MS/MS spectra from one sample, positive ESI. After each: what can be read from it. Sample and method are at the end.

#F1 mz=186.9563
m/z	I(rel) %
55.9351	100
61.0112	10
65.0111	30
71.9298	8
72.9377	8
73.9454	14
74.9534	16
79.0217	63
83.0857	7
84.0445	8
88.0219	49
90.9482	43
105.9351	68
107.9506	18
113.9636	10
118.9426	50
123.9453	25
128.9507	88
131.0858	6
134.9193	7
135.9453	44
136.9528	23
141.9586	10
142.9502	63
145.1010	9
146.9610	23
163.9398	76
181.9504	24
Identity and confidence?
Likely inorganic or metal-containing ion. (p = 0.80). Retention 106 s.

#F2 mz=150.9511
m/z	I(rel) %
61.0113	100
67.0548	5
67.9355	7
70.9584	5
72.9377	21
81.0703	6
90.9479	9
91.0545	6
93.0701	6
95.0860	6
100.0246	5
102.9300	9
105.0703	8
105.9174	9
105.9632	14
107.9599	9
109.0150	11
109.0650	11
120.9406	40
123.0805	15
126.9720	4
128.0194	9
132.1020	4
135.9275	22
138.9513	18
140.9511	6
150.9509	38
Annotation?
Not annotated. Retention 106 s.

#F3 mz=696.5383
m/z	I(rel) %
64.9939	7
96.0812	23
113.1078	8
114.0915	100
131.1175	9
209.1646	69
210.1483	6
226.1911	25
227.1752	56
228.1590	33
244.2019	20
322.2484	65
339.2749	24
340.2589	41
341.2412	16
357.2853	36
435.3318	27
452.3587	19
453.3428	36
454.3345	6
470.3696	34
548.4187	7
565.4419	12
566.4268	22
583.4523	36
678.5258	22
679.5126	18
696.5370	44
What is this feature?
Fragments with one fitting formula: 114.0915 C6H12NO+, 113.1078 C6H13N2+, 96.0812 C6H10N+. Retention 108 s.

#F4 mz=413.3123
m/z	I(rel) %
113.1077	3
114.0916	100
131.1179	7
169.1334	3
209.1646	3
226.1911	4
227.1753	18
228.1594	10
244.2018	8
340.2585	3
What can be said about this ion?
Fragments with one fitting formula: 131.1179 C6H15N2O+, 114.0916 C6H12NO+. Retention 108 s.

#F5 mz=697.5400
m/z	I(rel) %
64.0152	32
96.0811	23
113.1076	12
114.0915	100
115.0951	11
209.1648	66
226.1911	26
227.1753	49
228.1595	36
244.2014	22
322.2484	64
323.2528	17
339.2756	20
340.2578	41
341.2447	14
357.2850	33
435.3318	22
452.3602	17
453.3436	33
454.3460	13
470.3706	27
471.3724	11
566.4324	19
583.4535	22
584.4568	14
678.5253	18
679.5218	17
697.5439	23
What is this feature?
Ion C36H70N7O6+, likely [M+H]+ of C36H69N7O6; structure open. The selected precursor is its M+1 isotope peak. (p = 0.73). Retention 109 s.

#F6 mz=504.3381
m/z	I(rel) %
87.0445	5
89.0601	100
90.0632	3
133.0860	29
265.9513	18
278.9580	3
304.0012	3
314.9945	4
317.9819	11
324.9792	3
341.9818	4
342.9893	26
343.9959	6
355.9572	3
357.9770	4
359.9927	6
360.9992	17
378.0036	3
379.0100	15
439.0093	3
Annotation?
Fragments with one fitting formula: 133.0860 C6H13O3+, 89.0601 C4H9O2+, 87.0445 C4H7O2+. Retention 109 s.

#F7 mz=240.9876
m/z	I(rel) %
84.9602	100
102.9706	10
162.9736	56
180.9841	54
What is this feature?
Likely inorganic or metal-containing ion. This scan alone may not settle the call. (p = 0.78). Retention 110 s.

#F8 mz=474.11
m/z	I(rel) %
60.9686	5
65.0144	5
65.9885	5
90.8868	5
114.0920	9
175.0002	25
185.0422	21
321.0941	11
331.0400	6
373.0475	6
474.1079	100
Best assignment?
Ion C21H22NaO11+, likely [M+Na]+ of C21H22O11; structure open. The selected precursor is its M+1 isotope peak. (p = 0.73). Retention 110 s.

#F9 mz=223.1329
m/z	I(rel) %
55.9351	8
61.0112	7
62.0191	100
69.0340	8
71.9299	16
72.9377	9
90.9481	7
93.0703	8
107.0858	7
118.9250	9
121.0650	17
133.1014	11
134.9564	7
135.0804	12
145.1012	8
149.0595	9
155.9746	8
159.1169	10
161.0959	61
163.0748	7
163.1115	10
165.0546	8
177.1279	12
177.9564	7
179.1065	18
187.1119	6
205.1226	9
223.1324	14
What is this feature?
Fragments with one fitting formula: 159.1169 C12H15+, 145.1012 C11H13+, 135.0804 C9H11O+, 133.1014 C10H13+, 121.0650 C8H9O+, 107.0858 C8H11+, 93.0703 C7H9+, 69.0340 C4H5O+. Retention 111 s.

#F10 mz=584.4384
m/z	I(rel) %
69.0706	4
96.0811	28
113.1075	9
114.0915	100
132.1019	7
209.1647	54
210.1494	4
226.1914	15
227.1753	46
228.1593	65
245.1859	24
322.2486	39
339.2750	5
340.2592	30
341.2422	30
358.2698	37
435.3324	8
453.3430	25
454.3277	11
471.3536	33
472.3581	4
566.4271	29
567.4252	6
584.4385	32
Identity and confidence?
Fragments with one fitting formula: 132.1019 C6H14NO2+, 114.0915 C6H12NO+, 113.1075 C6H13N2+, 96.0811 C6H10N+. Retention 111 s.

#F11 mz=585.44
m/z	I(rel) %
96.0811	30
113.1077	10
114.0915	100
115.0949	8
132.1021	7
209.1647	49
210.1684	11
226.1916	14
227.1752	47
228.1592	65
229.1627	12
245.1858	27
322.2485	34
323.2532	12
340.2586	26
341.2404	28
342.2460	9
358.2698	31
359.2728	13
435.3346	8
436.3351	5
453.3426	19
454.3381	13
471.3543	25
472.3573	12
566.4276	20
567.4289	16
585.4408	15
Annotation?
Tentatively NCCCCCC(=O)NCCCCCC(=O)NCCCCCC(=O)NCCCCCC(=O)NCCCCCC(=O)O (C30H57N5O6, [M+H]+). The selected precursor is its M+1 isotope peak. (p = 0.61). Retention 112 s.

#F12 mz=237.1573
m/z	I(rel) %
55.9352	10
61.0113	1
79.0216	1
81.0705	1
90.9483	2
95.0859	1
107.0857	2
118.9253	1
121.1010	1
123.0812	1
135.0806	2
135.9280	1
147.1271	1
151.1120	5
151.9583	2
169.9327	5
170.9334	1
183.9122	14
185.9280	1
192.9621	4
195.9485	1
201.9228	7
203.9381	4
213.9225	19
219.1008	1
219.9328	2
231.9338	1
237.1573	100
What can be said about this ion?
Likely inorganic or metal-containing ion. (p = 0.80). Retention 113 s.

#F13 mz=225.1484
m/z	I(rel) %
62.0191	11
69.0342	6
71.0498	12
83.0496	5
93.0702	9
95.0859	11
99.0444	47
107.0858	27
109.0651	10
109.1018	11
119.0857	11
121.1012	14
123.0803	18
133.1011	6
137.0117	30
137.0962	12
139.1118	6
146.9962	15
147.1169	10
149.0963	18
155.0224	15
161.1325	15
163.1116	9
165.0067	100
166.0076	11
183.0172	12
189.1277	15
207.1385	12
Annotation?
Fragments with one fitting formula: 161.1325 C12H17+, 149.0963 C10H13O+, 147.1169 C11H15+, 139.1118 C9H15O+, 137.0962 C9H13O+, 133.1011 C10H13+, 123.0803 C8H11O+, 119.0857 C9H11+, 109.1018 C8H13+, 109.0651 C7H9O+, 107.0858 C8H11+, 99.0444 C5H7O2+, 95.0859 C7H11+, 93.0702 C7H9+, 83.0496 C5H7O+, 71.0498 C4H7O+, 69.0342 C4H5O+. Retention 113 s.

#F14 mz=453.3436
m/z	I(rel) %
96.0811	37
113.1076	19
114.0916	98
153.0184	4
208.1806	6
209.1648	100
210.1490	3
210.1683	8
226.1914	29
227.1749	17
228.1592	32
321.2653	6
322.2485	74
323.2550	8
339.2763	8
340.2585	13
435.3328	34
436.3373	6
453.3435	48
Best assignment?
Fragments with one fitting formula: 114.0916 C6H12NO+, 113.1076 C6H13N2+, 96.0811 C6H10N+. Retention 114 s.

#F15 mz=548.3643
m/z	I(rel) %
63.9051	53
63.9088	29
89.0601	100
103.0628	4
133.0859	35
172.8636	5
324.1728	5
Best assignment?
Fragments with one fitting formula: 133.0859 C6H13O3+, 89.0601 C4H9O2+. Retention 116 s.

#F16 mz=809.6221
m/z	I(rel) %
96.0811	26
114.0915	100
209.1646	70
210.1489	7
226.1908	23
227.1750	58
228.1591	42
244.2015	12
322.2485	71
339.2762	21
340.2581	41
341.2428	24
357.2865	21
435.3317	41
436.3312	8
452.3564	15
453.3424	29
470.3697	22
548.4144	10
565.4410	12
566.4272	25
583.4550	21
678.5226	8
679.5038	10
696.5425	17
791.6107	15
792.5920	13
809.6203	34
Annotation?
Fragments with one fitting formula: 114.0915 C6H12NO+, 96.0811 C6H10N+. Retention 116 s.

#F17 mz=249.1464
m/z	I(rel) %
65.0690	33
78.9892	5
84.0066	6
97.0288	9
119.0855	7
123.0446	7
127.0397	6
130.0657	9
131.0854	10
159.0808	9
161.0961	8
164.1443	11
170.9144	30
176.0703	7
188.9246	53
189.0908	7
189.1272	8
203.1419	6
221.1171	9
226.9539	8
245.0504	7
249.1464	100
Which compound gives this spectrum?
Fragments with one fitting formula: 127.0397 C6H7O3+, 97.0288 C5H5O2+. Retention 118 s.

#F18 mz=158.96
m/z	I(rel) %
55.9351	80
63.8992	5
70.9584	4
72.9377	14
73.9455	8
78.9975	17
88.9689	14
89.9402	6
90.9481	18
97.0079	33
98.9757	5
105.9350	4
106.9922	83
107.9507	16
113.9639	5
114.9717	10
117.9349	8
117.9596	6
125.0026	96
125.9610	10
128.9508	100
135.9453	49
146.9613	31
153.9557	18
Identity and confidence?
Likely inorganic or metal-containing ion. (p = 0.80). Retention 118 s.

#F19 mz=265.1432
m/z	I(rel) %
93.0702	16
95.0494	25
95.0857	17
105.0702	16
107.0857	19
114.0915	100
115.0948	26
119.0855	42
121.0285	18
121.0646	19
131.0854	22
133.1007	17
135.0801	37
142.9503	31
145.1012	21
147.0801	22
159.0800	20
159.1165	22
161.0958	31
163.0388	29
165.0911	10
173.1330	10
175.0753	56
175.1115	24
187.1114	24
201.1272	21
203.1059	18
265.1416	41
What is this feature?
Fragments with one fitting formula: 173.1330 C13H17+, 145.1012 C11H13+, 131.0854 C10H11+, 121.0646 C8H9O+, 119.0855 C9H11+, 114.0915 C6H12NO+, 107.0857 C8H11+, 105.0702 C8H9+, 95.0857 C7H11+, 95.0494 C6H7O+, 93.0702 C7H9+. Retention 120 s.

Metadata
Organism: Euphorbiaceae
Instrument: Q-Exactive Plus
Preparation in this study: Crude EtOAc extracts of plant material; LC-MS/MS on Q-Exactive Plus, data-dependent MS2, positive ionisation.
Extract: ethyl acetate
Material: plant crude extract
Method: Q-Exactive Plus, ddMS2, positive mode
Setting: New Caledonia
Title: New Caledonian Euphorbiaceae part2
